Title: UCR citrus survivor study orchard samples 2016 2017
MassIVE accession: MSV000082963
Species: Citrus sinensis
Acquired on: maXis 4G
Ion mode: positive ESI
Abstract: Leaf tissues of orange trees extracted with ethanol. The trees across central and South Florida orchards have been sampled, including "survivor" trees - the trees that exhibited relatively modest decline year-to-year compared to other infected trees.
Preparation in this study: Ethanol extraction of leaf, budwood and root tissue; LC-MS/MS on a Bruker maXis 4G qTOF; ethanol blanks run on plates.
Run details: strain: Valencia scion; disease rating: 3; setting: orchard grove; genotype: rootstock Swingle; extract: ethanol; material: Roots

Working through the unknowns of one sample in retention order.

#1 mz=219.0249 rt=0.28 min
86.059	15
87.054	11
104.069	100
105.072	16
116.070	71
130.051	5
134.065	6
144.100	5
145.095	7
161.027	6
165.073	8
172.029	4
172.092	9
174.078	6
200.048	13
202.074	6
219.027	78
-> Ranked ion formulas (unconfirmed): C7H11N2O2S2+ (score 0.12, explains 48%). By mass alone: 87.054 C3H7N2O+, 86.059 C4H8NO+.

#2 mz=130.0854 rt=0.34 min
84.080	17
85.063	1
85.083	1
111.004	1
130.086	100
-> Ion C6H12NO2+, likely [M+H]+ of C6H11NO2; structure open.
Chance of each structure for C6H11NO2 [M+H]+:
- 0.26 Pipecolic acid, O=C(O)C1CCCCN1
- 0.08 cycloleucine, NC1(C(=O)O)CCCC1
- 0.03 N-Methyl-L-proline, CN1CCCC1C(=O)O
- 0.63 not listed
Fragment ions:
- 130.086 = C6H12NO2+ precursor
- 85.063 = C5H9O+ (CH3NO lost)
- 84.080 = C5H10N+ (CH2O2 lost)

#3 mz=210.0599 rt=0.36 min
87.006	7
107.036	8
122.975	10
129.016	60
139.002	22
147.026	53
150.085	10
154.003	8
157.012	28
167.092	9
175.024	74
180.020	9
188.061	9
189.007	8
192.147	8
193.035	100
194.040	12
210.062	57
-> By mass alone: 87.006 C3H3O3+.

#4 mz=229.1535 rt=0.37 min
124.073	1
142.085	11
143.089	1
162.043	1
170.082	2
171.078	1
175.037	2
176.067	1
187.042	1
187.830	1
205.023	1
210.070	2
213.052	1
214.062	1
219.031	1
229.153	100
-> [M]+ of C11H21N2O3; best candidate, uncertain: Tmap, CC(C(=O)N1CCCC1C(=O)[O-])[N+](C)(C)C. This scan alone may not settle the call.
Chance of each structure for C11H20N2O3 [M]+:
- 0.63 Tmap, CC(C(=O)N1CCCC1C(=O)[O-])[N+](C)(C)C
- 0.37 not listed
Fragment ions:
- 229.153 = C11H21N2O3+ precursor
- 142.085 = C7H12NO2+ (C4H9NO lost)

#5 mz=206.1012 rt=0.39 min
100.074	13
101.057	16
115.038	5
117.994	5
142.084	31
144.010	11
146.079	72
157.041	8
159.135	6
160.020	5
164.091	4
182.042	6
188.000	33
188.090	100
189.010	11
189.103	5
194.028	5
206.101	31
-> Ion formula C8H16NO5+; adduct and structure open. This scan alone may not settle the call.
Fragment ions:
- 206.101 = C8H16NO5+ precursor
- 188.090 = C8H14NO4+ (H2O lost)
- 164.091 = C6H14NO4+ (C2H2O lost)
- 146.079 = C6H12NO3+ (C2H4O2 lost)
- 142.084 = C7H12NO2+ (CH2O2 + H2O lost)
- 115.038 = C5H7O3+ (C3H9NO2 lost)
- 100.074 = C5H10NO+ (C3H6O4 lost)

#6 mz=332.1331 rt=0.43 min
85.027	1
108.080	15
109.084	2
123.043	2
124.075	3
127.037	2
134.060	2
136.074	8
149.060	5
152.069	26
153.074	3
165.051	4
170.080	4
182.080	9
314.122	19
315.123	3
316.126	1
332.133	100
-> [M+H]+ of C14H21NO8; a weak lead is Pyridoxine + O-Hex, Cc1ncc(COC2OC(CO)C(O)C(O)C2O)c(CO)c1O or something close to it.
Chance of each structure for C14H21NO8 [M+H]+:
- 0.23 Pyridoxine + O-Hex, Cc1ncc(COC2OC(CO)C(O)C(O)C2O)c(CO)c1O
- 0.06 Cc1ncc(COCC2OC(O)C(O)C(O)C2O)c(CO)c1O
- 0.04 Cc1ncc(COC2(CO)OC(CO)C(O)C2O)c(CO)c1O
- 0.67 not listed
Fragment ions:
- 332.133 = C14H22NO8+ precursor
- 314.122 = C14H20NO7+ (H2O lost)
- 182.080 = C9H12NO3+ (C5H10O5 lost)
- 170.080 = C8H12NO3+ (C6H10O5 lost)
- 152.069 = C8H10NO2+ (C6H12O6 lost)
- 149.060 = C9H9O2+ (C5H13NO6 lost)
- 136.074 = C8H10NO+ (C6H12O7 lost)
- 134.060 = C8H8NO+ (C6H14O7 lost)
- 127.037 = C6H7O3+
- 124.075 = C7H10NO+
- 123.043 = C7H7O2+
- 108.080 = C7H10N+
- 85.027 = C4H5O2+

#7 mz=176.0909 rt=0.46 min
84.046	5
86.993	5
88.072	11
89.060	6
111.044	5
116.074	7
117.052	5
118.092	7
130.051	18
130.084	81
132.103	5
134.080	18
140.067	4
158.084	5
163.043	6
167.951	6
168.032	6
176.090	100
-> Ion C7H14NO4+, likely [M+H]+ of C7H13NO4; structure open.
Fragment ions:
- 176.090 = C7H14NO4+ precursor
- 134.080 = C5H12NO3+ (C2H2O lost)
- 130.084 = C6H12NO2+ (CH2O2 lost)
- 117.052 = C5H9O3+ (C2H5NO lost)
- 111.044 = C6H7O2+ (CH7NO2 lost)
- 89.060 = C4H9O2+ (C3H5NO2 lost)

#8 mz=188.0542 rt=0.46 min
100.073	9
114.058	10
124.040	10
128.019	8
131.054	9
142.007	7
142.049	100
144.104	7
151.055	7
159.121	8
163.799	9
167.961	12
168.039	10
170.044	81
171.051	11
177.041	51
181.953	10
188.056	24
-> Ion C7H10NO5+, likely [M+H]+ of C7H9NO5; structure open. This scan alone may not settle the call.
Fragment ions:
- 170.044 = C7H8NO4+ (H2O lost)
- 142.049 = C6H8NO3+ (CH2O2 lost)

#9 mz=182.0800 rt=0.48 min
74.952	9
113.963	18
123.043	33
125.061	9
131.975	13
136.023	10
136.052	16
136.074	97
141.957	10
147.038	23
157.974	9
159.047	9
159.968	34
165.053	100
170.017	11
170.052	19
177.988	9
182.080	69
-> [M+H]+ of C9H11NO3, probably Tyrosine, NC(Cc1ccc(O)cc1)C(=O)O. Class: Carboxylic acids and derivatives.
Chance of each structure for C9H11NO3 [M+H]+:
- 0.78 Tyrosine, NC(Cc1ccc(O)cc1)C(=O)O
- 0.22 not listed
Fragment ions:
- 182.080 = C9H12NO3+ precursor
- 165.053 = C9H9O3+ (NH3 lost)
- 136.074 = C8H10NO+ tyrosine immonium
- 123.043 = C7H7O2+ (C2H5NO lost)

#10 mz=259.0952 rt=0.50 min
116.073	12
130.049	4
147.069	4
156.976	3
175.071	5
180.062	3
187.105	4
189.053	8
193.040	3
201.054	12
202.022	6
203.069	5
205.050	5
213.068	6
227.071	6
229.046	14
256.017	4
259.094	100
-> Ion formula C15H15O4+; adduct and structure open.

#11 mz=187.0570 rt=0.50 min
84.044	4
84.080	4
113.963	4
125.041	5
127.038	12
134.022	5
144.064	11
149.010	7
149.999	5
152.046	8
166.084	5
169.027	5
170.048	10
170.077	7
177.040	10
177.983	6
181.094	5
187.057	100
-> Unknown.

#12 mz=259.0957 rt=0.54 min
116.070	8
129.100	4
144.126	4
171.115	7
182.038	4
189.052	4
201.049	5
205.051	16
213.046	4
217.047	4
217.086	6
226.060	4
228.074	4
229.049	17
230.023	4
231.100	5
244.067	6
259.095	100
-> Neutral losses: CO to 231.100, C3H6 to 217.047. By mass alone: 116.070 C5H10NO2+.

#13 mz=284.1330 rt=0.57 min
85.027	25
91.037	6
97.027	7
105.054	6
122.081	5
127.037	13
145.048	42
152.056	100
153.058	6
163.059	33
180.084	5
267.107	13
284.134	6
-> Ion C10H22NO8+, likely [M+NH4]+ of C10H18O8; structure open.
Fragment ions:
- 284.134 = C10H22NO8+ precursor
- 267.107 = C10H19O8+ (NH3 lost)
- 180.084 = C6H14NO5+ (C4H8O3 lost)
- 163.059 = C6H11O5+ (C4H11NO3 lost)
- 145.048 = C6H9O4+ (C4H13NO4 lost)
- 127.037 = C6H7O3+ (C4H15NO5 lost)
- 105.054 = C4H9O3+ (C6H13NO5 lost)
- 97.027 = C5H5O2+ (C5H17NO6 lost)
- 91.037 = C3H7O3+ (C7H15NO5 lost)
- 85.027 = C4H5O2+ (C6H17NO6 lost)

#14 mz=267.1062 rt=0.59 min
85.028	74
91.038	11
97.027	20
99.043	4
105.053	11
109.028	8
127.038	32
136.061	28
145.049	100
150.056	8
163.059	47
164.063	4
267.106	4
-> Best ion formula, uncertain: C10H19O8+.
Fragment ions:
- 267.106 = C10H19O8+ precursor
- 163.059 = C6H11O5+ (C4H8O3 lost)
- 145.049 = C6H9O4+ (C4H10O4 lost)
- 127.038 = C6H7O3+ (C4H12O5 lost)
- 109.028 = C6H5O2+ (C4H14O6 lost)
- 105.053 = C4H9O3+ (C6H10O5 lost)
- 99.043 = C5H7O2+ (C5H12O6 lost)
- 97.027 = C5H5O2+ (C5H14O6 lost)
- 91.038 = C3H7O3+ (C7H12O5 lost)
- 85.028 = C4H5O2+ (C6H14O6 lost)

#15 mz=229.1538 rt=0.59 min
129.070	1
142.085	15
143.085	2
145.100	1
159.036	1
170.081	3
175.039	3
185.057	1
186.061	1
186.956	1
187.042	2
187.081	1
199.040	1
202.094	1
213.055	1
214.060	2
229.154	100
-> Best ion formula, uncertain: C11H21N2O3+.
Fragment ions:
- 229.154 = C11H21N2O3+ precursor
- 170.081 = C8H12NO3+ (C3H9N lost)
- 142.085 = C7H12NO2+ (C4H9NO lost)
- 129.070 = C10H9+ (CH12N2O3 lost)

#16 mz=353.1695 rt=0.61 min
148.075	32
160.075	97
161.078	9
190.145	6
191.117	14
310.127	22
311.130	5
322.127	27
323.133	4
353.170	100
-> [M+H]+ of C17H24N2O6; a weak lead is CNCCc1c[nH]c2ccc(OC3OC(CO)C(O)C(O)C3O)cc12 or something close to it.
Chance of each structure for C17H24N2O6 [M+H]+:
- 0.64 CNCCc1c[nH]c2ccc(OC3OC(CO)C(O)C(O)C3O)cc12
- 0.03 CNCCc1c[nH]c2cc(OC3OC(CO)C(O)C(O)C3O)ccc12 (in silico)
- 0.33 not listed
Fragment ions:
- 353.170 = C17H25N2O6+ precursor
- 322.127 = C16H20NO6+ (CH5N lost)
- 310.127 = C15H20NO6+ (C2H5N lost)
- 191.117 = C11H15N2O+ (C6H10O5 lost)
- 160.075 = C10H10NO+ (C7H15NO5 lost)
- 148.075 = C9H10NO+

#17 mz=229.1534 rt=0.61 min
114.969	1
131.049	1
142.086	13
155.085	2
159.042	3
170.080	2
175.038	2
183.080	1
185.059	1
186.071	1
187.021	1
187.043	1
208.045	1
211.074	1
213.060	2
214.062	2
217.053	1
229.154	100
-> Best ion formula, uncertain: C11H21N2O3+. This scan alone may not settle the call.
Fragment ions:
- 229.154 = C11H21N2O3+ precursor
- 170.080 = C8H12NO3+ (C3H9N lost)
- 142.086 = C7H12NO2+ (C4H9NO lost)

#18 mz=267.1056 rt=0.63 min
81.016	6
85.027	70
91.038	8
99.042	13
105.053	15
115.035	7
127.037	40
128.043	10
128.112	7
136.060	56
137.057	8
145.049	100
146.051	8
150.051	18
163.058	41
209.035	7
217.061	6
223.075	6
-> Best ion formula, uncertain: C10H19O8+.
Fragment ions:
- 163.058 = C6H11O5+ (C4H8O3 lost)
- 145.049 = C6H9O4+ (C4H10O4 lost)
- 127.037 = C6H7O3+ (C4H12O5 lost)
- 105.053 = C4H9O3+ (C6H10O5 lost)
- 99.042 = C5H7O2+ (C5H12O6 lost)
- 91.038 = C3H7O3+ (C7H12O5 lost)
- 85.027 = C4H5O2+ (C6H14O6 lost)

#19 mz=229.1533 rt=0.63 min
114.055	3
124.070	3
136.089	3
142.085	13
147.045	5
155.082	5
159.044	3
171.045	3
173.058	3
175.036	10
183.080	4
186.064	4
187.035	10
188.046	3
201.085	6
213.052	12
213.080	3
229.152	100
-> Best ion formula, uncertain: C11H21N2O3+. This scan alone may not settle the call.

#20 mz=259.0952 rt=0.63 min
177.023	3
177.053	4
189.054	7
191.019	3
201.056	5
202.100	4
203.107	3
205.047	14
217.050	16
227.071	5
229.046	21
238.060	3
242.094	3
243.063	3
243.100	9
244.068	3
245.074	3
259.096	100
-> Ion C15H15O4+, likely [M+H]+ of C15H14O4; structure open.
Chance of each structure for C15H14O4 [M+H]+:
- 0.06 Ptaeroxylin, CC1=CCc2c(cc3oc(C)cc(=O)c3c2O)OC1
- 0.04 CC1=CCc2c(cc(O)c3c(=O)cc(C)oc23)OC1
- 0.90 not listed
Fragment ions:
- 259.096 = C15H15O4+ precursor
- 243.063 = C14H11O4+ (CH4 lost)
- 229.046 = C13H9O4+ (C2H6 lost)
- 217.050 = C12H9O4+ (C3H6 lost)
- 205.047 = C11H9O4+ (C4H6 lost)
- 189.054 = C11H9O3+ (C4H6O lost)
- 177.053 = C10H9O3+ (C5H6O lost)

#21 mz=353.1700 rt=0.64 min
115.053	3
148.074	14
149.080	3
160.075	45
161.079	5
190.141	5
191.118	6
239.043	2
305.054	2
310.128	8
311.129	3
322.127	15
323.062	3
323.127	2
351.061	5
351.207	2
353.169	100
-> [M+H]+ of C17H24N2O6; a weak lead is CNCCc1c[nH]c2ccc(OC3OC(CO)C(O)C(O)C3O)cc12 or something close to it.
Chance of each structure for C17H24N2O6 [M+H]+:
- 0.60 CNCCc1c[nH]c2ccc(OC3OC(CO)C(O)C(O)C3O)cc12
- 0.03 CNCCc1c[nH]c2cc(OC3OC(CO)C(O)C(O)C3O)ccc12 (in silico)
- 0.37 not listed
Fragment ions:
- 353.169 = C17H25N2O6+ precursor
- 322.127 = C16H20NO6+ (CH5N lost)
- 310.128 = C15H20NO6+ (C2H5N lost)
- 191.118 = C11H15N2O+ (C6H10O5 lost)
- 190.141 = C9H20NO3+ (C8H5NO3 lost)
- 160.075 = C10H10NO+ (C7H15NO5 lost)
- 148.074 = C9H10NO+
- 115.053 = C9H7+

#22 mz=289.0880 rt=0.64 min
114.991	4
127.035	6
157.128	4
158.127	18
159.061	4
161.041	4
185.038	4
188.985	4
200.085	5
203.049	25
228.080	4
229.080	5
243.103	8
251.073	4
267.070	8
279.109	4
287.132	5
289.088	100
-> Ion formula C10H18NaO8+; adduct and structure open. This scan alone may not settle the call.

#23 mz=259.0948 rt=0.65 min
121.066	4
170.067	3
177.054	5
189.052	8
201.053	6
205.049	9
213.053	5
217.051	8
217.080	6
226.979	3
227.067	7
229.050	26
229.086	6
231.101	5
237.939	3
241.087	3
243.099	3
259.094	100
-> Ion formula C15H15O4+; adduct and structure open.

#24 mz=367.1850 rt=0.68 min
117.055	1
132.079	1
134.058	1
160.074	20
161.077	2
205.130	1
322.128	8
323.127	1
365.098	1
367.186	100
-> [M+H]+ of C18H26N2O6; a weak lead is CN(C)CCc1c[nH]c2ccc(OC3OC(CO)C(O)C(O)C3O)cc12 or something close to it.
Chance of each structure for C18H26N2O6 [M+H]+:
- 0.53 CN(C)CCc1c[nH]c2ccc(OC3OC(CO)C(O)C(O)C3O)cc12
- 0.18 CN(C)CCc1c[nH]c2cc(OC3OC(CO)C(O)C(O)C3O)ccc12
- 0.29 not listed
Fragment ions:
- 367.186 = C18H27N2O6+ precursor
- 322.128 = C16H20NO6+ (C2H7N lost)
- 160.074 = C10H10NO+
- 134.058 = C8H8NO+
- 132.079 = C9H10N+
- 117.055 = C5H9O3+

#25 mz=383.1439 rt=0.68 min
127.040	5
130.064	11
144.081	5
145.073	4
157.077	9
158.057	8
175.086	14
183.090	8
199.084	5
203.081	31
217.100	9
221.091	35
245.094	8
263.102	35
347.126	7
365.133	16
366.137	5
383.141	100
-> Ion C17H23N2O8+, likely [M+H]+ of C17H22N2O8; structure open. This scan alone may not settle the call.
Fragment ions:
- 383.141 = C17H23N2O8+ precursor
- 365.133 = C17H21N2O7+ (H2O lost)
- 263.102 = C13H15N2O4+ (C4H8O4 lost)
- 221.091 = C11H13N2O3+ (C6H10O5 lost)
- 203.081 = C11H11N2O2+ (C6H12O6 lost)
- 199.084 = C12H11N2O+ (C5H12O7 lost)
- 183.090 = C12H11N2+
- 175.086 = C10H11N2O+
- 130.064 = C9H8N+
